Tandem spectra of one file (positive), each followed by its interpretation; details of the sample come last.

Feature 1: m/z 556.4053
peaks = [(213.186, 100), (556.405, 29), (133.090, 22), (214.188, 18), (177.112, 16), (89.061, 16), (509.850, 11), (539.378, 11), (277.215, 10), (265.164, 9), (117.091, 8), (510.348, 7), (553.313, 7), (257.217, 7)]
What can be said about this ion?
The ion is C27H58NO10+. This scan alone may not settle the call. Eluted at 357 s.

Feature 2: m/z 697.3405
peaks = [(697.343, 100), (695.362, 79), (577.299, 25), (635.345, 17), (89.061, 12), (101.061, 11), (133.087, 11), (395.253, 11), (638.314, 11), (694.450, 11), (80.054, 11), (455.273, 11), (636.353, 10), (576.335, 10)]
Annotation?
Best ion formula, uncertain: C33H54NaO14+. This scan alone may not settle the call. Eluted at 358 s.

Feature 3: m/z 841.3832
peaks = [(841.386, 100, "precursor"), (839.408, 28), (781.362, 16), (279.212, 12, "C21H27+"), (761.386, 9), (145.101, 7, "C11H13+"), (721.349, 7), (601.300, 7), (760.387, 7), (661.317, 6, "C33H50NaO12+"), (481.253, 6, "C27H38NaO6+"), (195.118, 6), (838.518, 6), (837.443, 5)]
What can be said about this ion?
Best ion formula, uncertain: C39H62NaO18+. This ion alone may not settle the call. Eluted at 360 s.

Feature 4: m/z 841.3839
peaks = [(841.385, 100, "precursor"), (839.403, 28), (781.364, 21), (279.210, 14, "C21H27+"), (782.368, 14), (839.469, 12), (340.234, 10), (181.102, 9), (223.147, 7, "C17H19+"), (339.230, 7), (280.215, 6), (779.398, 6), (599.319, 6, "C32H48NaO9+"), (721.335, 5, "C35H54NaO14+")]
What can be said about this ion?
Best ion formula, uncertain: C39H62NaO18+. This ion alone may not settle the call. Eluted at 359 s.

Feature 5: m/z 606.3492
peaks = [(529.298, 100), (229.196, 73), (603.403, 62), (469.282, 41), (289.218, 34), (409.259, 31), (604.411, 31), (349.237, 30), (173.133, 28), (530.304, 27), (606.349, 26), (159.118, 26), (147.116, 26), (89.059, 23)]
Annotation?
Best ion formula, uncertain: C29H52NO12+. This scan alone may not settle the call. Eluted at 357 s.

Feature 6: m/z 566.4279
peaks = [(227.176, 100), (566.425, 84, "precursor"), (199.180, 69, "C11H23N2O+"), (453.343, 53, "C24H45N4O4+"), (340.262, 52), (86.096, 42, "C5H12N+"), (133.087, 21), (454.348, 21), (295.240, 16), (228.180, 16), (155.097, 15), (89.059, 15), (225.184, 14, "C14H25O2+"), (551.377, 11)]
What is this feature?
C30H56N5O5+; most likely C30H55N5O5 as [M+H]+. No structure assigned. Likely class: Carboxylic acids and derivatives. Eluted at 359 s.
Possible structures for C30H55N5O5 [M+H]+ (probability): CC(C)CC1NC(=O)C(CC(C)C)NC(=O)C(CC(C)C)NC(=O)C(CC(C)C)NC(=O)C(CC(C)C)NC1=O, p=15%; Viscumamide, CCC(C)C1NC(=O)C(CC(C)C)NC(=O)C(C(C)CC)NC(=O)C(CC(C)C)NC(=O)C(CC(C)C)NC1=O, p=14%; Clavatustide C, CCC(C)C1NC(=O)C(CC(C)C)NC(=O)C(CC(C)C)NC(=O)C(CC(C)C)NC(=O)C(C(C)CC)NC1=O, p=9%; Cyclo-(L-Ile-Leu-Leu-Leu-Leu), CCC(C)C1NC(=O)C(CC(C)C)NC(=O)C(CC(C)C)NC(=O)C(CC(C)C)NC(=O)C(CC(C)C)NC1=O, p=8%; none of these, p=54%

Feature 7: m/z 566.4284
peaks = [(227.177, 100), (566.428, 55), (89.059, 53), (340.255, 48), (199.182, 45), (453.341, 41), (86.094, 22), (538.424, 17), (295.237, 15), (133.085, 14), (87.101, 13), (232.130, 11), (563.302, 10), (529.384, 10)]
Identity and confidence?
Best ion formula, uncertain: C30H56N5O5+. Eluted at 358 s.

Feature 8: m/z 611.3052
peaks = [(611.305, 100, "precursor"), (551.285, 35), (609.324, 29), (491.262, 17), (431.239, 10, "C23H36NaO6+"), (552.287, 9), (229.197, 8), (147.118, 7), (371.217, 6, "C21H32NaO4+"), (549.306, 6, "C28H46NaO9+"), (489.287, 5), (145.101, 4, "C11H13+"), (173.132, 4, "C13H17+"), (432.246, 4, "C23H37NaO6+•")]
Annotation?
Best ion formula, uncertain: C29H48NaO12+. This scan alone may not settle the call. Eluted at 356 s.

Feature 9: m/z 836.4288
peaks = [(279.211, 100, "C21H27+"), (339.229, 63), (759.377, 41, "C37H59O16+"), (836.422, 37, "precursor"), (781.354, 35), (399.251, 29, "C25H35O4+"), (171.117, 28, "C13H15+"), (834.448, 28), (737.500, 25), (757.410, 23, "C34H63NO17+•"), (280.215, 20), (760.387, 20, "C37H60O16+•"), (223.147, 19, "C17H19+"), (145.099, 18)]
Identity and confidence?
Best ion formula, uncertain: C39H66NO18+. This scan alone may not settle the call. Eluted at 359 s.

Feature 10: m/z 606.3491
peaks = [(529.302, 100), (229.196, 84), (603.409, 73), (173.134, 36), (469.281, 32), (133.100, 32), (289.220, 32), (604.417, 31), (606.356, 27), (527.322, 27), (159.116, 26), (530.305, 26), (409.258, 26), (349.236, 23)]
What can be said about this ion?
Best ion formula, uncertain: C29H52NO12+. This scan alone may not settle the call. Eluted at 357 s.

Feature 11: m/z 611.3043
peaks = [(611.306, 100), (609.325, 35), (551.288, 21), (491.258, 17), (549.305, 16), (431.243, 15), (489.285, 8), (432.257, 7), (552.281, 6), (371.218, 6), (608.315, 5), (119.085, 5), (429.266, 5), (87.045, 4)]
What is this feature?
Best ion formula, uncertain: C29H48NaO12+. This scan alone may not settle the call. Eluted at 356 s.

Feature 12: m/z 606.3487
peaks = [(529.302, 100, "C27H45O10+"), (229.196, 95, "C17H25+"), (603.404, 90), (173.133, 67, "C13H17+"), (469.277, 64, "C25H41O8+"), (530.301, 59), (289.215, 51, "C19H29O2+"), (604.408, 37), (409.260, 36), (230.198, 31), (119.085, 29, "C9H11+"), (606.351, 28, "precursor"), (159.118, 27), (147.117, 24, "C11H15+")]
Annotation?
Best ion formula, uncertain: C29H52NO12+. This scan alone may not settle the call. Eluted at 358 s.

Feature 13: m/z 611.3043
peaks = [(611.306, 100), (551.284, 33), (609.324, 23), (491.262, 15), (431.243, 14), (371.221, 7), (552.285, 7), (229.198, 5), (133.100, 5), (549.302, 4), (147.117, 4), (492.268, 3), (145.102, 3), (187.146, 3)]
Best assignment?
Best ion formula, uncertain: C29H48NaO12+. This scan alone may not settle the call. Eluted at 357 s.

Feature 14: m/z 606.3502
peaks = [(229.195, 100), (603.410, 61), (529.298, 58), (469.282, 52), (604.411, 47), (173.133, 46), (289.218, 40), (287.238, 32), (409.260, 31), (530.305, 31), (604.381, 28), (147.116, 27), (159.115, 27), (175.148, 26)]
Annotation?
Best ion formula, uncertain: C29H52NO12+. This scan alone may not settle the call. Eluted at 356 s.

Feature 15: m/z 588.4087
peaks = [(588.411, 100, "precursor"), (289.216, 27, "C19H29O2+"), (229.195, 23, "C17H25+"), (133.084, 14), (227.202, 14), (173.133, 12, "C13H17+"), (530.306, 12), (89.061, 10), (243.153, 10), (469.279, 9), (131.072, 8, "C9H9N+•"), (529.296, 8), (409.264, 8), (119.085, 7, "C9H11+")]
Which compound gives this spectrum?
Best ion formula, uncertain: C30H55N5NaO5+. This ion alone may not settle the call. Eluted at 359 s.

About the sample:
Organism: Homo sapiens
Mass spectrometer: maXis impact HD
Study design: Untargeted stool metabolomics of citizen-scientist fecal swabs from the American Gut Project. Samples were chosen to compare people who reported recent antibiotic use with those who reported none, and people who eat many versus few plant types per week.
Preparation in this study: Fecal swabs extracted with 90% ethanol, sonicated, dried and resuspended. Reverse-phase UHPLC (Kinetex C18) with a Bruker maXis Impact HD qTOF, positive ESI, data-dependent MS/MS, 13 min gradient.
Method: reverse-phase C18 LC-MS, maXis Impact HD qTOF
Material: stool (fecal swab)
Extract: 90% ethanol-water
Title: American Gut Phase 1 - Metabolomics
